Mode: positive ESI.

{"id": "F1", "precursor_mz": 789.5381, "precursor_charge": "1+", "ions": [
  {"MZ": 81.0697, "i": 387, "assignment": "C6H9+"},
  {"MZ": 91.0387, "i": 256, "assignment": "C3H7O3+"},
  {"MZ": 95.0854, "i": 409, "assignment": "C7H11+"},
  {"MZ": 142.8633, "i": 235},
  {"MZ": 493.2757, "i": 361},
  {"MZ": 497.3094, "i": 1405},
  {"MZ": 511.3200, "i": 857, "assignment": "C28H48O6P+"},
  {"MZ": 519.2891, "i": 504},
  {"MZ": 533.3055, "i": 537},
  {"MZ": 701.5649, "i": 256},
  {"MZ": 702.5732, "i": 1488},
  {"MZ": 703.4532, "i": 283},
  {"MZ": 715.6001, "i": 390},
  {"MZ": 789.5422, "i": 10000, "assignment": "C44H79NaO8P+ (precursor)"}
]}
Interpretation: A weak lead: PA 41:4, C44H79O8P, [M+Na]+. Another ion of the same compound would help confirm this. Observed at 657 s.

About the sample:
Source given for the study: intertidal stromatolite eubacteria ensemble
Mass spectrometer: Q Exactive
Preparation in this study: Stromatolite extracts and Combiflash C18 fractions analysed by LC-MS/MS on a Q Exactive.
Flag: 1
Setting: intertidal pool
Material: stromatolite
Dataset: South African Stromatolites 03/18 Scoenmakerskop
